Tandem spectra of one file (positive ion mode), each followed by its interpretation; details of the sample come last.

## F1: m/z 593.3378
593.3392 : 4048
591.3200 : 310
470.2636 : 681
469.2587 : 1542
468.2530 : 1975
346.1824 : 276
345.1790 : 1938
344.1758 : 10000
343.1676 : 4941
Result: Ion C33H45N4O6+, likely [M+H]+ of C33H44N4O6; structure open. Likely class: Tetrapyrroles and derivatives. Estimated probability 0.88. RT 5.3 min.
Assigned peaks: 344.1758 = C22H22N3O+ | 469.2587 = C28H37O6+ | 593.3392 = precursor
Structure candidates for C33H44N4O6 [M+H]+, most likely first: CCC1=C(C)C(=O)NC1CC1=NC(=Cc2[nH]c(CC3NC(=O)C(CC)C3C)c(C)c2CCC(=O)O)C(CCC(=O)O)=C1C (in silico) (12%) | CCC=C(C)C(Cc1[nH]c(C=C2N=C(CC3NC(=O)C(C)=C3CC)C(C)=C2CCC(=O)O)c(CCC(=O)O)c1C)NC=O (4%) | not listed (84%)

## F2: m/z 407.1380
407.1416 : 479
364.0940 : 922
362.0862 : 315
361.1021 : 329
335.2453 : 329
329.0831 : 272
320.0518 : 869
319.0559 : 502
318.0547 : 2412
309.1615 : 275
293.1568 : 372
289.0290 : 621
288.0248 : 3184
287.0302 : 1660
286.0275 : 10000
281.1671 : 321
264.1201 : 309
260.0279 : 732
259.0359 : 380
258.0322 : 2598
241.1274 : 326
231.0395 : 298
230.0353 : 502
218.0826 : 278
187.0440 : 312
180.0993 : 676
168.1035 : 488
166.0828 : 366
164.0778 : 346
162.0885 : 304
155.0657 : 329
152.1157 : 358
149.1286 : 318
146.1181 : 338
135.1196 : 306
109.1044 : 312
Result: Likely Amlodipine metabolite M9, CCOC(=O)c1c(COCCN)nc(C)c(C(=O)OC)c1-c1ccccc1Cl (C20H23ClN2O5, [M+H]+). Much of the strong signal is not assigned to this ion. RT 5.4 min.

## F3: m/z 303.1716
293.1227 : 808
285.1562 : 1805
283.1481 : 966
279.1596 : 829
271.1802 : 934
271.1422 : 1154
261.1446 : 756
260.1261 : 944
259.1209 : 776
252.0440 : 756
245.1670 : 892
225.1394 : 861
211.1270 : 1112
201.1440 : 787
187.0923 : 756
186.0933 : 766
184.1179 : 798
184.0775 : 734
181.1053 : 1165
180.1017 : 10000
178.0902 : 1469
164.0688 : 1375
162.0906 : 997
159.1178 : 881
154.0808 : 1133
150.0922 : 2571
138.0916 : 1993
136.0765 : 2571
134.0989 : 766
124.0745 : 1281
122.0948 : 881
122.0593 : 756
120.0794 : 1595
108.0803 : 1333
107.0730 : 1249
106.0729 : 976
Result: Best ion formula, uncertain: C17H23N2O3+. Estimated probability 0.53. RT 5.1 min.
Assigned peaks: 108.0803 = C7H10N+ | 120.0794 = C8H10N+ | 122.0593 = C7H8NO+ | 122.0948 = C8H12N+ | 124.0745 = C7H10NO+ | 136.0765 = C8H10NO+ | 138.0916 = C8H12NO+ | 150.0922 = C9H12NO+ | 159.1178 = C12H15+ | 162.0906 = C10H12NO+ | 180.1017 = C10H14NO2+ | 184.0775 = C12H10NO+ | 186.0933 = C12H12NO+ | 225.1394 = C15H17N2+ (C2H6O3 lost) | 245.1670 = C15H21N2O+ (C2H2O2 lost) | 260.1261 = C15H18NO3+ (C2H5N lost) | 271.1422 = C16H19N2O2+ (CH4O lost)

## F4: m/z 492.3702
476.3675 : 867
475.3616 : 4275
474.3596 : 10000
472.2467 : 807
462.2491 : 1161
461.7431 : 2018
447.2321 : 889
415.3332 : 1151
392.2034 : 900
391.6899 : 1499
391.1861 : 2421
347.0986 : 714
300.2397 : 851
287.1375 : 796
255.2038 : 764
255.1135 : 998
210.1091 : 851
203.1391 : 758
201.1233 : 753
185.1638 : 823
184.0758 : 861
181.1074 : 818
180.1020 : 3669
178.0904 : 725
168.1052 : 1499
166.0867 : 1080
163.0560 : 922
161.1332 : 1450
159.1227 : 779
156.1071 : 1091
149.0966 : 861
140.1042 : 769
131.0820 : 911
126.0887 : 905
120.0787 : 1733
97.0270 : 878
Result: Best ion formula, uncertain: C29H50NO5+. Estimated probability 0.55. RT 5.2 min.
Assigned peaks: 97.0270 = C5H5O2+ | 149.0966 = C10H13O+ | 161.1332 = C12H17+ | 163.0560 = C13H7+ | 166.0867 = C9H12NO2+ | 180.1020 = C10H14NO2+ | 184.0758 = C12H10NO+ | 474.3596 = C29H48NO4+ (H2O lost)

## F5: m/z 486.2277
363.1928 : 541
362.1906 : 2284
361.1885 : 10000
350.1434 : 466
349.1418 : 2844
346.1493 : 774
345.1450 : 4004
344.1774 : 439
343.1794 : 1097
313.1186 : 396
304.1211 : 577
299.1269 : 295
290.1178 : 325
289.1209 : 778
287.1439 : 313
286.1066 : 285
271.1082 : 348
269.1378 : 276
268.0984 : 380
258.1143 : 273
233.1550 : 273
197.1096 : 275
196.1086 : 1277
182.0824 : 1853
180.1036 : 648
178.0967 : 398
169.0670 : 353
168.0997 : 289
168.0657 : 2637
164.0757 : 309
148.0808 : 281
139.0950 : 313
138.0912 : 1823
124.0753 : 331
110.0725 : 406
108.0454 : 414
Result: Candidate ion formulas, none certain: C23H37NO8P+ 0.21. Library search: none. RT 5.0 min.

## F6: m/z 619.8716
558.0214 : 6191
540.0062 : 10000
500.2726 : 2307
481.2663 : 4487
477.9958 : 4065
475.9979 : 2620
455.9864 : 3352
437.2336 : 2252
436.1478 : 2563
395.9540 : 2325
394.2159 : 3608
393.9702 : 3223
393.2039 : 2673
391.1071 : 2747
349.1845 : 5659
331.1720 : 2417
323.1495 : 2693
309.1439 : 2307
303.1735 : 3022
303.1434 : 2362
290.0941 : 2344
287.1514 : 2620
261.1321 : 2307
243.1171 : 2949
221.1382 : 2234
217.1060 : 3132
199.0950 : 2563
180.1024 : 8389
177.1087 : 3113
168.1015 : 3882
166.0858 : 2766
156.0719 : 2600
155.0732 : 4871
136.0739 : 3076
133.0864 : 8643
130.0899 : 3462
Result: Likely inorganic or metal-containing ion. A better scan would help confirm this. Estimated probability 0.77. RT 4.8 min.

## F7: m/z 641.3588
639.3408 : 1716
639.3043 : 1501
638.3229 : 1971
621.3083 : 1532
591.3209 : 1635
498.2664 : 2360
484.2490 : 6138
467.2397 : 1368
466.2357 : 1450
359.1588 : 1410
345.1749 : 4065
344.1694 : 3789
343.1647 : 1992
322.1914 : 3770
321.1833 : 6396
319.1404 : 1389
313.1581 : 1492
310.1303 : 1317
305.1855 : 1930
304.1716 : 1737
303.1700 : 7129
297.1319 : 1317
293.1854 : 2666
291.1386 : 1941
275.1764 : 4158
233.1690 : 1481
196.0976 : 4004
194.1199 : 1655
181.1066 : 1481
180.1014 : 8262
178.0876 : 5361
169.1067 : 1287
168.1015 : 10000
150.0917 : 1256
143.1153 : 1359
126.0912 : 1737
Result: Best ion formula, uncertain: C34H49N4O8+. This ion alone may not settle the call. Estimated probability 0.69. RT 5.1 min.
Assigned peaks: 126.0912 = C7H12NO+ | 150.0917 = C9H12NO+ | 168.1015 = C9H14NO2+ | 178.0876 = C10H12NO2+ | 180.1014 = C10H14NO2+ | 196.0976 = C10H14NO3+ | 275.1764 = C16H23N2O2+ | 291.1386 = C20H19O2+ | 293.1854 = C16H25N2O3+ | 303.1700 = C17H23N2O3+ | 310.1303 = C15H20NO6+ | 322.1914 = C20H24N3O+ | 344.1694 = C16H26NO7+ | 498.2664 = C32H36NO4+ | 591.3209 = C33H43N4O6+ (CH6O2 lost)

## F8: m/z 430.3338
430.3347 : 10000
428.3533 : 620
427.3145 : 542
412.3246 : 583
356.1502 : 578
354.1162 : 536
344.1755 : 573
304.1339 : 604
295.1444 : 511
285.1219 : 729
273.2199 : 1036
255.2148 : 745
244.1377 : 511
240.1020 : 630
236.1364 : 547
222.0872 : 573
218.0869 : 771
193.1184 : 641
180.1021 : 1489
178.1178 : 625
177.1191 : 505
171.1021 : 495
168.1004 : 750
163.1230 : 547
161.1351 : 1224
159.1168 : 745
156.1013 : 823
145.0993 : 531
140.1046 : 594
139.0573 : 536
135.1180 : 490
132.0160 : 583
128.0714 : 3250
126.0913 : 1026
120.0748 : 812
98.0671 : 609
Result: Best ion formula, uncertain: C27H44NO3+. RT 5.4 min.

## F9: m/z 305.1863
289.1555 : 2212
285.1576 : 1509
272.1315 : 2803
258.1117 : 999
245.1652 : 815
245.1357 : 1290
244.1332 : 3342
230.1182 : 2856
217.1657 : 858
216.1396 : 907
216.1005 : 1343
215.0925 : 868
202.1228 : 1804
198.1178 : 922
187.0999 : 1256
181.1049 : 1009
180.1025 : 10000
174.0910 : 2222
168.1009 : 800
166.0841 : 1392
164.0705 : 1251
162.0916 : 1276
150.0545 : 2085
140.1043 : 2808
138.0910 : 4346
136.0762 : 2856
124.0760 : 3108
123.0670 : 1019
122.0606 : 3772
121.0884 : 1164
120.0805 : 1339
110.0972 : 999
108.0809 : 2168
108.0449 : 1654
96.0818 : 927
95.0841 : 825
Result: Best ion formula, uncertain: C17H25N2O3+. A better scan would help confirm this. Estimated probability 0.75. RT 4.8 min.
Assigned peaks: 95.0841 = C7H11+ | 96.0818 = C6H10N+ | 108.0449 = C6H6NO+ | 108.0809 = C7H10N+ | 110.0972 = C7H12N+ | 120.0805 = C8H10N+ | 122.0606 = C7H8NO+ | 124.0760 = C7H10NO+ | 136.0762 = C8H10NO+ | 138.0910 = C8H12NO+ | 150.0545 = C8H8NO2+ | 162.0916 = C10H12NO+ | 164.0705 = C9H10NO2+ | 168.1009 = C9H14NO2+ | 174.0910 = C11H12NO+ | 180.1025 = C10H14NO2+ | 202.1228 = C13H16NO+ | 216.1005 = C13H14NO2+ (C4H11NO lost) | 216.1396 = C14H18NO+ (C3H7NO2 lost) | 230.1182 = C14H16NO2+ (C3H9NO lost) | 244.1332 = C15H18NO2+ (C2H7NO lost) | 245.1652 = C15H21N2O+ (C2H4O2 lost) | 289.1555 = C16H21N2O3+ (CH4 lost)

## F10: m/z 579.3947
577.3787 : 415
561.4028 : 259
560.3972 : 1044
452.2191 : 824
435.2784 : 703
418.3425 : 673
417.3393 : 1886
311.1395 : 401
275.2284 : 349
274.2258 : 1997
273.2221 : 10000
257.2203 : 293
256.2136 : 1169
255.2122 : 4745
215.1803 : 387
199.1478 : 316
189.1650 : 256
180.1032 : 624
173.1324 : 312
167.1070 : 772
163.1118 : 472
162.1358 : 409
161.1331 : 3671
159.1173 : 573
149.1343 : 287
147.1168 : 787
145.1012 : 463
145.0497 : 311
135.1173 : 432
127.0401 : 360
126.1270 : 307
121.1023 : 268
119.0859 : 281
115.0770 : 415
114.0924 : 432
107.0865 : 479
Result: [M+H]+ of C33H54O8; a weak lead is Timosaponin a1, CC1CCC2(OC1)OC1CC3C4CCC5CC(OC6OC(CO)C(O)C(O)C6O)CCC5(C)C4CCC3(C)C1C2C or something close to it. Estimated probability 0.69. RT 5.3 min.
Assigned peaks: 107.0865 = C8H11+ | 115.0770 = C6H11O2+ | 135.1173 = C10H15+ | 145.1012 = C11H13+ | 147.1168 = C11H15+ | 159.1173 = C12H15+ | 161.1331 = C12H17+ | 163.1118 = C11H15O+ | 167.1070 = C10H15O2+ | 255.2122 = C19H27+ | 273.2221 = C19H29O+ | 417.3393 = C27H45O3+ | 435.2784 = C25H39O6+
Structure candidates, most likely first: Timosaponin a1, CC1CCC2(OC1)OC1CC3C4CCC5CC(OC6OC(CO)C(O)C(O)C6O)CCC5(C)C4CCC3(C)C1C2C as [M+H]+ (10%) | Asparagoside B, CC(CCC1(O)OC2CC3C4CCC5CC(O)CCC5(C)C4CCC3(C)C2C1C)COC1OC(CO)C(O)C(O)C1O as [M+H-H2O]+ (7%) | not listed (83%)

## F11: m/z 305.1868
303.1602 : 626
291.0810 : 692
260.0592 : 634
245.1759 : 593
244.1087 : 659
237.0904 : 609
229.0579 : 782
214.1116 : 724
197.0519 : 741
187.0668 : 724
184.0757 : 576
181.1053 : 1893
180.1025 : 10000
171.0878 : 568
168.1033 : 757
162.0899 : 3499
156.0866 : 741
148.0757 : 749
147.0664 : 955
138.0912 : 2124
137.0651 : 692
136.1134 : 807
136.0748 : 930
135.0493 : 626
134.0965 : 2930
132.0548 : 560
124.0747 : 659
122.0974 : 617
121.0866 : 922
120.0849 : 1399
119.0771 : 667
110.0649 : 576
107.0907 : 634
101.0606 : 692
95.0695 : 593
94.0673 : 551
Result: Low-mass fragments fit 136.1134 C9H14N+, 122.0974 C8H12N+. Candidate ion formulas, none certain: C17H25N2O3+ 0.47. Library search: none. RT 5.6 min.

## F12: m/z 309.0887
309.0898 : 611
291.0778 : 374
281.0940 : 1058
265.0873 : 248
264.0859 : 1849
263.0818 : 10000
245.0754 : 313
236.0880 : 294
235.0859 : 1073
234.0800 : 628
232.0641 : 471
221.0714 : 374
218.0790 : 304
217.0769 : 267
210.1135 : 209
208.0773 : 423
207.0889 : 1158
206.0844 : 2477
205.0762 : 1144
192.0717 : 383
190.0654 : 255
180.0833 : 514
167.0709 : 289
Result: Likely Flazin, O=C(O)c1cc2c([nH]c3ccccc32)c(-c2ccc(CO)o2)n1 (C17H12N2O4, [M+H]+). Likely class: Harmala alkaloids. Estimated probability 0.80. RT 5.3 min.
Assigned peaks: 205.0762 = C14H9N2+ | 208.0773 = C14H10NO+ | 235.0859 = C15H11N2O+ (C2H2O3 lost) | 263.0818 = C16H11N2O2+ (CH2O2 lost) | 281.0940 = C16H13N2O3+ (CO lost) | 309.0898 = precursor
Structure candidates for C17H12N2O4 [M+H]+, most likely first: Flazin, O=C(O)c1cc2c([nH]c3ccccc32)c(-c2ccc(CO)o2)n1 (80%) | not listed (20%)

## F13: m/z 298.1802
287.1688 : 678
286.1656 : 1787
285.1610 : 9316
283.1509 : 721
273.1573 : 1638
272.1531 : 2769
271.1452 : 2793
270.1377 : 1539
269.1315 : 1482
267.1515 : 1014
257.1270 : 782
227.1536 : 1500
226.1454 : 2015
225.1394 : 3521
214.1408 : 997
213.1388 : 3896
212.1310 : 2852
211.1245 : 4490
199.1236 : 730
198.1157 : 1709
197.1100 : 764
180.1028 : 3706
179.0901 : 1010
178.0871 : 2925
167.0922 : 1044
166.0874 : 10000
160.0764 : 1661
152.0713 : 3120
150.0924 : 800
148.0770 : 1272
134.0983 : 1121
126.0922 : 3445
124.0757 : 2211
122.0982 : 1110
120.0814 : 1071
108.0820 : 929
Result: Best ion formula, uncertain: C19H24NO2+. This ion alone may not settle the call. Much of the strong signal is not assigned to this ion. RT 5.4 min.

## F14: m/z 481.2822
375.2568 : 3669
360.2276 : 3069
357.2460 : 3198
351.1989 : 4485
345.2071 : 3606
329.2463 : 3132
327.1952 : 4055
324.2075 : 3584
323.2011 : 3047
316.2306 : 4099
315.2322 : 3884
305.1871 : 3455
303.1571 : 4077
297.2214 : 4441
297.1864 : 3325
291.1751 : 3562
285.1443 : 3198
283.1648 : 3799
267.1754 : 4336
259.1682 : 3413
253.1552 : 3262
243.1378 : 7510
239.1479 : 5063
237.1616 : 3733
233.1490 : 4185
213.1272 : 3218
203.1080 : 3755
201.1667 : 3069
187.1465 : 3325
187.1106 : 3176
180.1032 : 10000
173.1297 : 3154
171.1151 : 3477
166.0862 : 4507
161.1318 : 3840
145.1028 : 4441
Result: Best ion formula, uncertain: C26H41O8+. A better scan would help confirm this. Estimated probability 0.82. RT 5.4 min.
Assigned peaks: 145.1028 = C11H13+ | 161.1318 = C12H17+ | 171.1151 = C13H15+ | 187.1106 = C13H15O+ | 187.1465 = C14H19+ | 203.1080 = C13H15O2+ | 213.1272 = C15H17O+ | 237.1616 = C18H21+ | 239.1479 = C10H23O6+ | 243.1378 = C16H19O2+ | 259.1682 = C17H23O2+ | 297.2214 = C21H29O+ | 303.1571 = C18H23O4+ | 315.2322 = C21H31O2+ | 329.2463 = C22H33O2+ | 345.2071 = C21H29O4+ | 357.2460 = C23H33O3+ | 375.2568 = C23H35O4+

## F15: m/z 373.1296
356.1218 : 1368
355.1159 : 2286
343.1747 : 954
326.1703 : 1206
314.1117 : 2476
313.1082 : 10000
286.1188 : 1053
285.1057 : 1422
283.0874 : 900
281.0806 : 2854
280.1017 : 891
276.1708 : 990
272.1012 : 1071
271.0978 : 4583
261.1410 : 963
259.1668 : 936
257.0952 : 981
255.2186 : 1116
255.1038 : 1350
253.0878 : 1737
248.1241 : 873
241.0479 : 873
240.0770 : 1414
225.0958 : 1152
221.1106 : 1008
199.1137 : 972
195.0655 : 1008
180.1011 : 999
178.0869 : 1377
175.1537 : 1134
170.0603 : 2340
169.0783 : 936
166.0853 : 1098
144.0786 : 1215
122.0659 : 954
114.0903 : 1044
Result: Best ion formula, uncertain: C20H21O7+. Estimated probability 0.53. RT 5.0 min.
Assigned peaks: 195.0655 = C10H11O4+ | 199.1137 = C14H15O+ | 241.0479 = C14H9O4+ | 253.0878 = C16H13O3+ | 255.1038 = C16H15O3+ | 257.0952 = C19H13O+ | 271.0978 = C16H15O4+ | 281.0806 = C17H13O4+ (C3H8O3 lost) | 313.1082 = C18H17O5+ (C2H4O2 lost) | 355.1159 = C20H19O6+ (H2O lost)

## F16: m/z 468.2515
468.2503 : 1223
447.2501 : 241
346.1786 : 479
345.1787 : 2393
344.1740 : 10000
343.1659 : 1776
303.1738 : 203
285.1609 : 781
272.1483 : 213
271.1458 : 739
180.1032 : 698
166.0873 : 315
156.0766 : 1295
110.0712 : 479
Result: Candidate ion formulas, none certain: C26H34N3O5+ 0.20. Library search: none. RT 4.9 min.

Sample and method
The study covers: Homo sapiens, Rattus norvegicus
Instrument: maXis
Preparation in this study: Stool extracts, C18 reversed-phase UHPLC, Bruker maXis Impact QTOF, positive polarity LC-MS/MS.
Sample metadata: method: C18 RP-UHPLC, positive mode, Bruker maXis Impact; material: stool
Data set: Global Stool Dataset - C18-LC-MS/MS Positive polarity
